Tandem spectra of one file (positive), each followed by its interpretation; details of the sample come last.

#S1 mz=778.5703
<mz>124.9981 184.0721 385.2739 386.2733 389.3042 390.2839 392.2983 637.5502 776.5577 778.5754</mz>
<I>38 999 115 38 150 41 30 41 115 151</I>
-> Ion formula probably C45H81NO7P+. Class: Glycerophospholipids. (p = 0.80). It comes off at 12.0 min.
Fragment ions: 184.0721 = C5H15NO4P+; 385.2739 = C25H37O3+; 389.3042 = C25H41O3+; 778.5754 = C45H81NO7P+ precursor

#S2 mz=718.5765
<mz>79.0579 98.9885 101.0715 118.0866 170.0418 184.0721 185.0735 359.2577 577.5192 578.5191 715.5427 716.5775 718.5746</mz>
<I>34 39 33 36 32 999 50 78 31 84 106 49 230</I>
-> Probably PC O-32:1, C40H80NO7P, as [M+H]+. (p = 0.74). It comes off at 12.8 min.
Fragment ions: 184.0721 = C5H15NO4P+; 359.2577 = C23H35O3+; 718.5746 = C40H81NO7P+ precursor

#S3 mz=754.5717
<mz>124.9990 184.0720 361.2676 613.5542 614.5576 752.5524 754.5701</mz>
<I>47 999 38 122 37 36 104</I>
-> Ion formula probably C43H81NO7P+. Class: Glycerophospholipids. (p = 0.70). It comes off at 13.0 min.
Fragment ions: 124.9990 = C2H6O4P+; 184.0720 = C5H15NO4P+; 613.5542 = C41H73O3+; 754.5701 = C43H81NO7P+ precursor

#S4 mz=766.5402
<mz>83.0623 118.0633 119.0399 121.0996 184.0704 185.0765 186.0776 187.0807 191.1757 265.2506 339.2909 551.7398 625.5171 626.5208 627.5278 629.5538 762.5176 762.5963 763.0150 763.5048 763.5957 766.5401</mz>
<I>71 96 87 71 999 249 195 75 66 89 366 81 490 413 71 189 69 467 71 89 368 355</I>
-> The ion is C43H77NO8P+. This scan alone may not settle the call. It comes off at 13.3 min.

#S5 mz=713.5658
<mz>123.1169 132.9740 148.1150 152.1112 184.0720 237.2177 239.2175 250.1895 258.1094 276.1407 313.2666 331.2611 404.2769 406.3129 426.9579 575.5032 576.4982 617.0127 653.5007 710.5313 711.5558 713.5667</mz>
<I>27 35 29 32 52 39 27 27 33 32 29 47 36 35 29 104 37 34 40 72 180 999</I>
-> Low-mass fragments fit 123.1169 C9H15+. It comes off at 13.6 min.

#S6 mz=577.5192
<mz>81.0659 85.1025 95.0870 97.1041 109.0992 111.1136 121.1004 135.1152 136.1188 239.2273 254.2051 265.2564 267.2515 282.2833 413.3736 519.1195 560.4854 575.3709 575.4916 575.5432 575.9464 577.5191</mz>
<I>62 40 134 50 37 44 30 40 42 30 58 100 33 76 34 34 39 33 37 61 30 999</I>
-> Ion formula probably C37H69O4+. It comes off at 14.5 min.

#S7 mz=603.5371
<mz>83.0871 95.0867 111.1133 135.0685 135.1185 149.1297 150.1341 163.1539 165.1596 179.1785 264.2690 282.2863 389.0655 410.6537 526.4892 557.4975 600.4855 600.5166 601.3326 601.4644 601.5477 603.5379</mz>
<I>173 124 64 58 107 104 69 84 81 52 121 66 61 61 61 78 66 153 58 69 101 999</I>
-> Ion formula probably C39H71O4+. This scan alone may not settle the call. It comes off at 14.6 min.

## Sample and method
Organism: Mus musculus
Mass spectrometer: maXis
Method: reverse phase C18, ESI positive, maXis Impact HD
Extract: ethanol-water (9:1)
Genotype: wild type
Time: 11 months
Health: NASH, obesity, HCC
Antibiotics: none
Material: feces
Treatment: high-fat diet
Strain: C57Bl/6
Title: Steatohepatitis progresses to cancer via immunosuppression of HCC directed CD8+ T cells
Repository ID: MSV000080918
